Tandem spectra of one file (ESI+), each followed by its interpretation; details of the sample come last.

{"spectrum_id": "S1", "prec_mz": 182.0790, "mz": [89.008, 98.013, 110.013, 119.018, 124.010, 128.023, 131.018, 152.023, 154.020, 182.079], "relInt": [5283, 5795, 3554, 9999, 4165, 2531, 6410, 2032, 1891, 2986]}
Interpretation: Composition C7H13NNaO3+; not identified further. Another ion of the same compound would help confirm this. Much of the strong signal is not assigned to this ion. Retention time: 6.3 min.

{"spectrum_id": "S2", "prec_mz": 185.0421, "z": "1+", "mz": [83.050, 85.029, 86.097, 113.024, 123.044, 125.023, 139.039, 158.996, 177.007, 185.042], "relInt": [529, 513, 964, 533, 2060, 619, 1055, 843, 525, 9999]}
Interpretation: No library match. No formula scored well. Low-mass fragments fit 113.024 C5H5O3+, 85.029 C4H5O2+, 83.050 C5H7O+. Retention time: 6.3 min.

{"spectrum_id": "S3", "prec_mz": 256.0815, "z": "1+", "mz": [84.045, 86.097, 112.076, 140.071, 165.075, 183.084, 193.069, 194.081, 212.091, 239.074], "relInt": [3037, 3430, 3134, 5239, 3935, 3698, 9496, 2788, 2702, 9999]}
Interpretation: Best ion formula, uncertain: C11H14NO6+. Retention time: 6.4 min.

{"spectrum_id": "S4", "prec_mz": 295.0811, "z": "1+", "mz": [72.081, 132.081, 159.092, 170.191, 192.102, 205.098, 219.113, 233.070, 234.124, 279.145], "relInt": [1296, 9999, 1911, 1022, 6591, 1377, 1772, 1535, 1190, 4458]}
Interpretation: Composition C14H15O7+; not identified further. This scan alone may not settle the call. Much of the strong signal is not assigned to this ion. Retention time: 6.4 min.

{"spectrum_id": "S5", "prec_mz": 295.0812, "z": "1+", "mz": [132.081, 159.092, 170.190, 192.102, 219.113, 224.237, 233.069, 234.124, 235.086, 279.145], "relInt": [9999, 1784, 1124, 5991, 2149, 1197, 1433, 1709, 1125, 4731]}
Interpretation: Composition C14H15O7+; not identified further. This scan alone may not settle the call. Much of the strong signal is not assigned to this ion. Retention time: 6.4 min.

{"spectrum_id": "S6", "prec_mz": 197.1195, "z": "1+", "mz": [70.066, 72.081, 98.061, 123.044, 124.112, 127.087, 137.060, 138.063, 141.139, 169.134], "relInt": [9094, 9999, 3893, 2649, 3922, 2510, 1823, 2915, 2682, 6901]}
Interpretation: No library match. No formula scored well. Retention time: 6.4 min.

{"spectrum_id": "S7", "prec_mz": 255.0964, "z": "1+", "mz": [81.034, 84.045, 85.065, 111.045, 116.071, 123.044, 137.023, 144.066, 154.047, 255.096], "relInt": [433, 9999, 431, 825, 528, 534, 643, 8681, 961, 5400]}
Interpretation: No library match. No formula scored well. Low-mass fragments fit 144.066 C6H10NO3+, 116.071 C5H10NO2+, 111.045 C6H7O2+, 84.045 C4H6NO+. Often a marker: 84.045 (glutamate or glutamine fragment); isomers are possible. Retention time: 6.6 min.

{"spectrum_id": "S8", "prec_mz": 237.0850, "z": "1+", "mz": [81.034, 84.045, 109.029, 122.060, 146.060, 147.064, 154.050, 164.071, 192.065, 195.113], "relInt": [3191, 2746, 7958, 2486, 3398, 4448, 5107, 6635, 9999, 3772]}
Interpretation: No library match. No formula scored well. Low-mass fragments fit 154.050 C7H8NO3+, 146.060 C9H8NO+, 122.060 C7H8NO+, 109.029 C6H5O2+, 84.045 C4H6NO+. Often a marker: 84.045 (glutamate or glutamine fragment); isomers are possible. Retention time: 6.7 min.

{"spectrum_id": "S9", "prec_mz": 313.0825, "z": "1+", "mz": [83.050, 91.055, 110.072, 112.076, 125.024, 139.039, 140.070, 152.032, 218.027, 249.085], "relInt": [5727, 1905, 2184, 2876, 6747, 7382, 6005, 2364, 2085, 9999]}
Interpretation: Ion C11H18N2NaO5S+, likely [M+Na]+ of C11H18N2O5S; structure open. Class: Carboxylic acids and derivatives. This scan alone may not settle the call. (p = 0.89). Retention time: 6.7 min.
Annotated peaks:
  83.050 C5H7O+
  91.055 C7H7+
  112.076 C6H10NO+
  125.024 C6H5O3+
  139.039 C7H7O3+
  140.070 C7H10NO2+
  152.032 C5H7NNaO3+
  218.027 C11H8NO2S+ (loss of H10NNaO3)
  249.085 C10H14N2NaO4+ (loss of CH4OS)

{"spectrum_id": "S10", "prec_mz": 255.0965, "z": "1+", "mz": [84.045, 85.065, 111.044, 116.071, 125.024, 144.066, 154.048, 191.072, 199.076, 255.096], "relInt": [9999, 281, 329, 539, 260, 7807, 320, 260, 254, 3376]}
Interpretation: Best ion formula, uncertain: C11H15N2O5+. (p = 0.68). Retention time: 6.7 min.
Annotated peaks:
  84.045 C4H6NO+
  116.071 C5H10NO2+
  144.066 C6H10NO3+
  255.096 precursor

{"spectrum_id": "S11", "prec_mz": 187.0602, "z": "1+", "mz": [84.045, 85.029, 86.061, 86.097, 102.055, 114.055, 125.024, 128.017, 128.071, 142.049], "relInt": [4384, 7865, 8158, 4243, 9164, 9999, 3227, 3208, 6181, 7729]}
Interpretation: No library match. No formula scored well. Low-mass fragments fit 125.024 C6H5O3+, 114.055 C5H8NO2+, 85.029 C4H5O2+, 84.045 C4H6NO+. Often a marker: 84.045 (glutamate or glutamine fragment); isomers are possible. Retention time: 6.8 min.

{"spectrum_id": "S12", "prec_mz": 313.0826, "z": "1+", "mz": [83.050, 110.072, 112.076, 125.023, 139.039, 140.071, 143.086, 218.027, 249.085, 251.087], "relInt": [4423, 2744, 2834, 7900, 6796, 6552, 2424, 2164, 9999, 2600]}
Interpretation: Ion C11H18N2NaO5S+, likely [M+Na]+ of C11H18N2O5S; structure open. Class: Carboxylic acids and derivatives. This scan alone may not settle the call. (p = 0.88). Retention time: 6.8 min.
Annotated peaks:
  83.050 C5H7O+
  112.076 C6H10NO+
  125.023 C6H5O3+
  139.039 C7H7O3+
  140.071 C7H10NO2+
  143.086 C11H11+
  218.027 C11H8NO2S+ (loss of H10NNaO3)
  249.085 C10H14N2NaO4+ (loss of CH4OS)

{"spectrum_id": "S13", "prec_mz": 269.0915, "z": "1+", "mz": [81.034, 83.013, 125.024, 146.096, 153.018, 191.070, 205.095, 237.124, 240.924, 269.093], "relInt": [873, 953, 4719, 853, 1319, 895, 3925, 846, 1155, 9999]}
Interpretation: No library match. No formula scored well. Low-mass fragments fit 146.096 C10H12N+, 125.024 C6H5O3+. Retention time: 6.8 min.

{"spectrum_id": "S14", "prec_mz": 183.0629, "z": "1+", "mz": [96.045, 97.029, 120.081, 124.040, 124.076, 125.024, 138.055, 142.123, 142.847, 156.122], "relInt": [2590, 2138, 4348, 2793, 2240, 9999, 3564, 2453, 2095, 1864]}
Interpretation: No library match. No formula scored well. Low-mass fragments fit 138.055 C7H8NO2+, 125.024 C6H5O3+, 124.040 C6H6NO2+. Retention time: 7.0 min.

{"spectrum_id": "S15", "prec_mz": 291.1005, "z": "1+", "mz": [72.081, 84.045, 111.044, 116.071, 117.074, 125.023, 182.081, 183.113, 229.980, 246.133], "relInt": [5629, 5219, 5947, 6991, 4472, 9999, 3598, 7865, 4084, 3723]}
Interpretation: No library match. Ranked ion formulas (unconfirmed): C11H19N2O5S+, score 0.15. Low-mass fragments fit 125.023 C6H5O3+, 116.071 C5H10NO2+, 111.044 C6H7O2+, 84.045 C4H6NO+. Often a marker: 84.045 (glutamate or glutamine fragment); isomers are possible. Retention time: 7.0 min.

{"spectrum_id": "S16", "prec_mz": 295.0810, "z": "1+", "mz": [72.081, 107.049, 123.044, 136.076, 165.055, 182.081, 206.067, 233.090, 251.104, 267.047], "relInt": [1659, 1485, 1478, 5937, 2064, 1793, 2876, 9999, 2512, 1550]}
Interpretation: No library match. No formula scored well. Low-mass fragments fit 136.076 C8H10NO+, 123.044 C7H7O2+, 107.049 C7H7O+. Often a marker: 136.076 (tyrosine immonium); isomers are possible. Retention time: 7.2 min.

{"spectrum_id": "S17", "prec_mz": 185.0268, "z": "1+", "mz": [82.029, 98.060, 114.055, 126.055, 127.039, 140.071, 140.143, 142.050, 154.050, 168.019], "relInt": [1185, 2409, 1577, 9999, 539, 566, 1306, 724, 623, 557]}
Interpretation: Composition C8H9O3S+; not identified further. This scan alone may not settle the call. Much of the strong signal is not assigned to this ion. Retention time: 7.3 min.

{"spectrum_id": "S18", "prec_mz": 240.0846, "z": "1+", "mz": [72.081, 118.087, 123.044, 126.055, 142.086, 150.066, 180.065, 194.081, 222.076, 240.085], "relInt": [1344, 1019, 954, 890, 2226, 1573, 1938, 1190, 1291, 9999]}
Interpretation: Best ion formula, uncertain: C9H15NNaO5+. Another ion of the same compound would help confirm this. (p = 0.60). Retention time: 7.4 min.
Annotated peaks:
  72.081 C4H10N+
  118.087 C5H12NO2+
  123.044 C7H7O2+
  126.055 C6H8NO2+
  142.086 C7H12NO2+ (loss of C2H3NaO3)
  180.065 C9H10NO3+ (loss of H5NaO2)
  240.085 precursor

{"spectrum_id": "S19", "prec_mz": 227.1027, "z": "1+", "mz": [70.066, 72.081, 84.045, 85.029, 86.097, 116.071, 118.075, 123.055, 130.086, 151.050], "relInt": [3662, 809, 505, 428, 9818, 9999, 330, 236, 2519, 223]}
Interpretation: Ion C10H15N2O4+, likely [M+H]+ of C10H14N2O4; structure open. Class: Carboxylic acids and derivatives. (p = 0.90). Retention time: 7.5 min.
Annotated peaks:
  70.066 C4H8N+
  72.081 C4H10N+
  84.045 C4H6NO+
  85.029 C4H5O2+
  86.097 C5H12N+
  116.071 C5H10NO2+
  130.086 C6H12NO2+ (loss of C4H3NO2)

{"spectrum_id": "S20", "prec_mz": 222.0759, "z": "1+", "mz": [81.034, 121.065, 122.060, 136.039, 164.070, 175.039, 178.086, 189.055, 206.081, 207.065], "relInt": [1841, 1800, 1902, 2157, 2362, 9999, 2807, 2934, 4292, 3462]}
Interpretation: Ion C11H12NO4+, likely [M+H]+ of C11H11NO4; structure open. (p = 0.84). Retention time: 7.5 min.
Annotated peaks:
  81.034 C5H5O+
  121.065 C8H9O+
  122.060 C7H8NO+
  136.039 C7H6NO2+ (loss of C4H6O2)
  164.070 C9H10NO2+ (loss of C2H2O2)
  175.039 C10H7O3+ (loss of CH5NO)
  178.086 C10H12NO2+ (loss of CO2)

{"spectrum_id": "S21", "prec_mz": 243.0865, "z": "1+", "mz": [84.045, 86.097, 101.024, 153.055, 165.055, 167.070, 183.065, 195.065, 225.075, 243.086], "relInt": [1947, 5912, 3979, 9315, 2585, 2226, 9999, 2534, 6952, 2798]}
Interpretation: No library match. No formula scored well. Mass differences fit C2H4O2 to 183.065. Low-mass fragments fit 153.055 C8H9O3+, 101.024 C4H5O3+, 84.045 C4H6NO+. Often a marker: 84.045 (glutamate or glutamine fragment); isomers are possible. Retention time: 7.6 min.

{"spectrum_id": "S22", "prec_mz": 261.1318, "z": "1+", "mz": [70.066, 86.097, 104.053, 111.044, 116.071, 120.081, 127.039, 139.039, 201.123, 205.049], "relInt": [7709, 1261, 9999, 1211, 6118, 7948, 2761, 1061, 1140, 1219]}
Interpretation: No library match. No formula scored well. Low-mass fragments fit 127.039 C6H7O3+, 120.081 C8H10N+, 116.071 C5H10NO2+, 111.044 C6H7O2+, 86.097 C5H12N+. Often a marker: 120.081 (phenylalanine immonium); isomers are possible. Retention time: 7.6 min.

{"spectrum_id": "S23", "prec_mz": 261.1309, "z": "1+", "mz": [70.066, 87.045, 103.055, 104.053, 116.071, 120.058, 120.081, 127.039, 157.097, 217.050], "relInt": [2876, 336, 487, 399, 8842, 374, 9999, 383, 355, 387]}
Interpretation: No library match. No formula scored well. Low-mass fragments fit 120.081 C8H10N+, 116.071 C5H10NO2+. Often a marker: 120.081 (phenylalanine immonium); isomers are possible. Retention time: 7.7 min.

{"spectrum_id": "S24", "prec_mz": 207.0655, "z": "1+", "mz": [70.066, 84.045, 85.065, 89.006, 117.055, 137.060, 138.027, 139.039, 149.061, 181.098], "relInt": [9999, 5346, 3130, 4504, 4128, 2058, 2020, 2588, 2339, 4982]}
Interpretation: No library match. No formula scored well. Low-mass fragments fit 139.039 C7H7O3+, 85.065 C5H9O+, 84.045 C4H6NO+. Often a marker: 84.045 (glutamate or glutamine fragment); isomers are possible. Retention time: 7.7 min.

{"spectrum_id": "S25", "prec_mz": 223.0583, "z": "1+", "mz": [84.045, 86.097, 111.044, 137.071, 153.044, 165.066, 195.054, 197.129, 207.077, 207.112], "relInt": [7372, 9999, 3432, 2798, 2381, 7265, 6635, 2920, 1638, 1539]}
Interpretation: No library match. No formula scored well. Low-mass fragments fit 111.044 C6H7O2+, 84.045 C4H6NO+. Often a marker: 84.045 (glutamate or glutamine fragment); isomers are possible. Retention time: 7.9 min.

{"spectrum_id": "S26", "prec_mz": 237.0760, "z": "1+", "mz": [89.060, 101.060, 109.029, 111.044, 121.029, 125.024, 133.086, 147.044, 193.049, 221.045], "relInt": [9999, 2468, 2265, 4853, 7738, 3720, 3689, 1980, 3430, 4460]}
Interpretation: Ion C12H13O5+, likely [M+H]+ of C12H12O5; structure open. (p = 0.72). Retention time: 8.0 min.
Annotated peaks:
  89.060 C4H9O2+
  101.060 C5H9O2+
  109.029 C6H5O2+
  111.044 C6H7O2+
  121.029 C7H5O2+
  125.024 C6H5O3+
  147.044 C9H7O2+ (loss of C3H6O3)
  221.045 C11H9O5+ (loss of CH4)

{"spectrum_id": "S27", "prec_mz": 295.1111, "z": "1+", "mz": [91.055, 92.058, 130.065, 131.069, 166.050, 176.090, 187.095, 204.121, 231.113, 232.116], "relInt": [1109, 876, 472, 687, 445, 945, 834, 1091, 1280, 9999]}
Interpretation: Best ion formula, uncertain: C14H19N2O3S+. Retention time: 8.1 min.

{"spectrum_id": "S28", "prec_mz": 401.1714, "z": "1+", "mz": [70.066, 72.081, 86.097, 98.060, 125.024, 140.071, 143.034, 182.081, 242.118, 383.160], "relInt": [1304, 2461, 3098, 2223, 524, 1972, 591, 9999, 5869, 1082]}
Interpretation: Ion C21H25N2O6+, likely [M+H]+ of C21H24N2O6; structure open. (p = 0.85). Retention time: 8.2 min.
Annotated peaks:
  70.066 C4H8N+
  72.081 C4H10N+
  86.097 C5H12N+
  98.060 C5H8NO+
  125.024 C6H5O3+
  140.071 C7H10NO2+
  143.034 C6H7O4+
  182.081 C9H12NO3+
  242.118 C15H16NO2+
  383.160 C21H23N2O5+ (loss of H2O)

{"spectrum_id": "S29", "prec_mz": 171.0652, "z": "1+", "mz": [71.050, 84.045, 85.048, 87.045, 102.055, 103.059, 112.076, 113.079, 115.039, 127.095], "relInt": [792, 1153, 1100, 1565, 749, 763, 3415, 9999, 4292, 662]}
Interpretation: Ion C8H11O4+, likely [M+H]+ of C8H10O4; structure open. Much of the strong signal is not assigned to this ion. Retention time: 8.3 min.

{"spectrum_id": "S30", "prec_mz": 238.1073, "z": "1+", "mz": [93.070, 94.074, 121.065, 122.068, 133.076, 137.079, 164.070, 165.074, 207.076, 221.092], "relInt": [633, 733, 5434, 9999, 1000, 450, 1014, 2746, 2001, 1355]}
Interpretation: Best ion formula, uncertain: C12H16NO4+. Much of the strong signal is not assigned to this ion. Retention time: 8.6 min.

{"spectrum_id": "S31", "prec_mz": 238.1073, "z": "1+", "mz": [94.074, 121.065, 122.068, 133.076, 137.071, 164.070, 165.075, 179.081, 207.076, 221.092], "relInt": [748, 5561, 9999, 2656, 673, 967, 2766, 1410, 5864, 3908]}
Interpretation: Best ion formula, uncertain: C12H16NO4+. Much of the strong signal is not assigned to this ion. Retention time: 8.6 min.

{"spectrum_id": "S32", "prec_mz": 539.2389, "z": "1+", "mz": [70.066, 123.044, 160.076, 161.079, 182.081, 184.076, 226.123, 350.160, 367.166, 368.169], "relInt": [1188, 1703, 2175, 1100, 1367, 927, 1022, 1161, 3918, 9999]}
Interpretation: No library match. No formula scored well. Low-mass fragments fit 160.076 C10H10NO+, 123.044 C7H7O2+. Retention time: 8.7 min.

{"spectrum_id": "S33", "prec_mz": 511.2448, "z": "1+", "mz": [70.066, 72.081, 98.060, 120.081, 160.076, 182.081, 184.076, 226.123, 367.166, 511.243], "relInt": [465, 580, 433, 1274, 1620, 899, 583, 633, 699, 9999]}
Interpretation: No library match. No formula scored well. Low-mass fragments fit 160.076 C10H10NO+, 120.081 C8H10N+, 98.060 C5H8NO+. Often a marker: 120.081 (phenylalanine immonium); isomers are possible. Retention time: 8.8 min.

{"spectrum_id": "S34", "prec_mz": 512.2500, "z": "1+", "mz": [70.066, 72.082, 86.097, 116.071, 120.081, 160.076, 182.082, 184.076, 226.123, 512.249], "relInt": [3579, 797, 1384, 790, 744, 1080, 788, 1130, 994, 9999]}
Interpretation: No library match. No formula scored well. Low-mass fragments fit 120.081 C8H10N+, 116.071 C5H10NO2+, 86.097 C5H12N+. Often a marker: 120.081 (phenylalanine immonium); isomers are possible. Retention time: 8.8 min.

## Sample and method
Species named by the depositors: Streptomyces
MS platform: Q Exactive
Sample metadata: extract: methanol; genotype: wild type
Study: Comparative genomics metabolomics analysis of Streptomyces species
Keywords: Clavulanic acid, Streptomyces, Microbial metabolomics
